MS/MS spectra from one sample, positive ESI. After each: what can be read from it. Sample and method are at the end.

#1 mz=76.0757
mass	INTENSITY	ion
76.076	50	precursor
59.073	99
58.065	100	C3H8N+ (loss of H2O)
[M+H]+ of C3H9NO, probably Trimethylamine N-oxide, C[N+](C)(C)[O-]. Class: Organonitrogen compounds. (p = 0.90). Retention 1.7 min.
Candidates for C3H9NO [M+H]+, with the chance of each: Trimethylamine N-oxide, C[N+](C)(C)[O-]: 90% | not listed: 10%

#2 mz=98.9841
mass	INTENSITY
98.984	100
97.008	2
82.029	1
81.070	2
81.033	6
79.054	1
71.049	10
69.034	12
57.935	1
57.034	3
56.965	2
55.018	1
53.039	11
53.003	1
No formula scored well. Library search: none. Retention 1.8 min.

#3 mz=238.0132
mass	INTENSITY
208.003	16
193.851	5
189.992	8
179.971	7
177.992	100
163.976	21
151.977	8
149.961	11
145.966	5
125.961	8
Likely inorganic or metal-containing ion. (p = 0.80). Retention 1.8 min.

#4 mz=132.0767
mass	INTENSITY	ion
132.077	77	precursor
90.903	6
90.055	100	C3H8NO2+ (loss of CH2N2)
87.055	3
73.028	5	C3H5O2+ (loss of CH5N3)
72.937	5
[M+H]+ of C4H9N3O2; best candidate, uncertain: Creatine, CN(CC(=O)O)C(=N)N. Class: Carboxylic acids and derivatives. (p = 0.63). Retention 1.8 min.
Candidates for C4H9N3O2 [M+H]+, with the chance of each: Creatine, CN(CC(=O)O)C(=N)N: 63% | 2-carbamimidamidopropanoic acid, CC(NC(=N)N)C(=O)O: 5% | not listed: 32%

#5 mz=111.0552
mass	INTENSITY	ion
111.055	100	precursor
83.060	40	C4H7N2+ (loss of CO)
82.053	25
[M+H]+ of C5H6N2O, probably Imidazole-4-acetaldehyde, O=CCc1c[nH]cn1. Class: Azoles. (p = 0.82). Retention 1.7 min.
Candidates for C5H6N2O [M+H]+, with the chance of each: Imidazole-4-acetaldehyde, O=CCc1c[nH]cn1: 82% | not listed: 18%

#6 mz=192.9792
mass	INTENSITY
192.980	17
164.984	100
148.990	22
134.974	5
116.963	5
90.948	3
Likely inorganic or metal-containing ion. (p = 0.80). Retention 1.8 min.

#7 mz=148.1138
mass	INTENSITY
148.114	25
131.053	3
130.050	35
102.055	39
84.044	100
No formula scored well. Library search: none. Retention 1.6 min.

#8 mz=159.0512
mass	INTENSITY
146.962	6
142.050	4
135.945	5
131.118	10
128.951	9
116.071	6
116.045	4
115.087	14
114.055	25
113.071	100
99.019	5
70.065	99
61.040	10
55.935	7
Ion C4H7N4O3+, likely [M+H]+ of C4H6N4O3; structure open. Some main peaks are unassigned, so the spectrum may be mixed. Retention 1.7 min.

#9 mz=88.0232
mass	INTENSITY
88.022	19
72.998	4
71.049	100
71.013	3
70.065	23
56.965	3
No formula scored well. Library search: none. Retention 1.8 min.

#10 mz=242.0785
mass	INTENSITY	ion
242.079	100	precursor
184.073	56	C5H15NO4P+ (loss of C2H2O2)
183.005	4	C4H8O6P+ (loss of C3H9N)
164.995	3	C4H6O5P+ (loss of C3H11NO)
125.000	3	C2H6O4P+
104.107	20	C5H14NO+
86.096	12	C5H12N+
60.081	3	C3H10N+
Tentative composition C7H17NO6P+. (p = 0.75). Retention 1.6 min.
Candidates for C7H17NO6P [M+H]+, with the chance of each: C[N+](C)(C)CCOP(=O)(O)OCC(=O)O: 38% | not listed: 62%

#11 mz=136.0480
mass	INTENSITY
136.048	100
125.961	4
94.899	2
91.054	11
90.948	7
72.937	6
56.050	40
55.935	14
Likely inorganic or metal-containing ion. This scan alone may not settle the call. (p = 0.78). Retention 1.8 min.

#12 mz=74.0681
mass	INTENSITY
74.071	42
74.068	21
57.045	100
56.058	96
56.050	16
Composition C4H9O+; not identified further. What was isolated is the M+1 isotope of that ion. Retention 1.7 min.

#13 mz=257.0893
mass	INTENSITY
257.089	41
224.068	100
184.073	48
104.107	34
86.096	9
Composition C7H18N2O6P+; not identified further. Another ion of the same compound would help confirm this. Retention 1.5 min.

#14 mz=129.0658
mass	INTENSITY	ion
129.066	49	precursor
111.055	4	C5H7N2O+ (loss of H2O)
83.060	100	C4H7N2+ (loss of CH2O2)
55.935	12
Ion C5H9N2O2+, likely [M+H]+ of C5H8N2O2; structure open. (p = 0.86). Retention 1.8 min.
Candidates for C5H8N2O2 [M+H]+, with the chance of each: 2-(1H-imidazol-5-yl)ethane-1,1-diol, OC(O)Cc1cnc[nH]1: 50% | not listed: 50%

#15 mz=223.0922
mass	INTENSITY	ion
216.238	5
209.010	5
207.032	18
162.076	5	C6H12NO4+ (loss of CH3NO2)
144.065	17	C6H10NO3+ (loss of CH5NO3)
118.086	7	C5H12NO2+
97.028	9	C5H5O2+
91.057	5
85.028	9	C4H5O2+
61.040	100
60.045	12	C2H6NO+
51.973	4
[M+H]+ of C7H14N2O6; best candidate, uncertain: NC(=O)NC1OC(CO)C(O)C(O)C1O. Class: Organooxygen compounds. (p = 0.56). Retention 1.7 min.
Candidates for C7H14N2O6 [M+H]+, with the chance of each: NC(=O)NC1OC(CO)C(O)C(O)C1O: 56% | not listed: 44%

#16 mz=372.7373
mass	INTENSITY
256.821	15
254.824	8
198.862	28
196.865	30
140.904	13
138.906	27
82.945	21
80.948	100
Likely inorganic or metal-containing ion. (p = 0.80). Retention 1.5 min.

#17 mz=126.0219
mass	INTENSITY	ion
126.022	100	precursor
108.996	3	C2H5O3S+ (loss of NH3)
108.045	2
108.011	49	C2H6NO2S+ (loss of H2O)
98.060	1
84.960	2
84.044	2
80.050	10
[M+H]+ of C2H7NO3S, probably Taurine, NCCS(=O)(=O)O. Class: Organic sulfonic acids and derivatives. (p = 0.84). Retention 1.5 min.
Candidates for C2H7NO3S [M+H]+, with the chance of each: Taurine, NCCS(=O)(=O)O: 84% | not listed: 16%

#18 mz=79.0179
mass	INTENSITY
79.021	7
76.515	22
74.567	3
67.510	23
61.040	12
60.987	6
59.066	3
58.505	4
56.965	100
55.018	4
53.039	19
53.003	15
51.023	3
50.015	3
Tentative composition C5H3O+. Possibly formed in the source. Some main peaks are unassigned, so the spectrum may be mixed. Retention 1.8 min.

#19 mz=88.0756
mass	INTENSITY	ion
88.076	36	precursor
72.998	4
71.049	100	C4H7O+ (loss of NH3)
71.013	4
70.065	23	C4H8N+ (loss of H2O)
[M+H]+ of C4H9NO, probably 4-Aminobutanal, NCCCC=O. (p = 0.74). Retention 1.7 min.
Candidates for C4H9NO [M+H]+, with the chance of each: 4-Aminobutanal, NCCCC=O: 74% | Butyramide, CCCC(N)=O: 4% | not listed: 22%

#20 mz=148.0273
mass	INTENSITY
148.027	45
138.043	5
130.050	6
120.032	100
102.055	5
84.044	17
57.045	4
Mass differences fit CO to 120.032. Small ions: 84.044 C4H6NO+. Often a marker: 84.044 (glutamate or glutamine fragment); isomers are possible. No formula scored well. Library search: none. Retention 1.8 min.

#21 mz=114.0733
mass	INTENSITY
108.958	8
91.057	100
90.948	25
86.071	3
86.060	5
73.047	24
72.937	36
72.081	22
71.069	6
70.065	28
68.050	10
No formula scored well. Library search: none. Retention 1.6 min.

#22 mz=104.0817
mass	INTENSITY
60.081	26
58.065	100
Ion C3H10N3O+, likely [M+H]+ of C3H9N3O; structure open. Retention 1.8 min.

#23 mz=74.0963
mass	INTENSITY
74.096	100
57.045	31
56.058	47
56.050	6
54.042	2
Composition C4H12N+; not identified further. Retention 1.8 min.

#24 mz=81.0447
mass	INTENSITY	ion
81.045	100	precursor
79.054	8
54.034	38	C3H4N+ (loss of HCN)
53.039	5
52.019	2	C3H2N+ (loss of CH3N)
Ion C4H5N2+, likely [M+H]+ of C4H4N2; structure open. (p = 0.75). Retention 1.8 min.
Candidates for C4H4N2 [M+H]+, with the chance of each: Pyrazine, c1cnccn1: 28% | Pyrimidine, c1cncnc1: 16% | Pyridazine, c1ccnnc1: 5% | not listed: 51%

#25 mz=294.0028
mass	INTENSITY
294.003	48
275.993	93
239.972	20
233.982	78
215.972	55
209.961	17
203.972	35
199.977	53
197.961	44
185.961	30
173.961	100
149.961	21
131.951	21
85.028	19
Likely inorganic or metal-containing ion. (p = 0.80). Retention 1.6 min.

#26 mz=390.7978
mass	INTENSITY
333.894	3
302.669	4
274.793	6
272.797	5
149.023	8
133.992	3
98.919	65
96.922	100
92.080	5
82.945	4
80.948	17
Likely inorganic or metal-containing ion. (p = 0.80). Retention 1.5 min.

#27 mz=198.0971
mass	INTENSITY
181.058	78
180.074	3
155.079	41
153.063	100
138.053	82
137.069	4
Tentative composition C6H16NO6+. Another ion of the same compound would help confirm this. (p = 0.60). Retention 1.6 min.

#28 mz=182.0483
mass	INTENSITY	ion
182.048	39	precursor
136.043	57	C4H10NO2S+ (loss of CH2O2)
56.050	100	C3H6N+
[M+H]+ of C5H11NO4S; probably methionine sulfone, CS(=O)(=O)CCC(N)C(=O)O or a near isomer. Class: Carboxylic acids and derivatives. (p = 0.72). Retention 1.7 min.
Candidates for C5H11NO4S [M+H]+, with the chance of each: methionine sulfone, CS(=O)(=O)CCC(N)C(=O)O: 47% | not listed: 53%

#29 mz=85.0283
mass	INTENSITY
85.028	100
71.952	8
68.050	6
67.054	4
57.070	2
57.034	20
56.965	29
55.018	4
Ion C4H5O2+, likely [M+H]+ of C4H4O2; structure open. Retention 1.8 min.

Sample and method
Organism or sample type: Homo sapiens
Preparation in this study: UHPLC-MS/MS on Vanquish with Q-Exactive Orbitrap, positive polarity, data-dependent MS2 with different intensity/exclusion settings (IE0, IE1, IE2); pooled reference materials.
Material: plasma
Method: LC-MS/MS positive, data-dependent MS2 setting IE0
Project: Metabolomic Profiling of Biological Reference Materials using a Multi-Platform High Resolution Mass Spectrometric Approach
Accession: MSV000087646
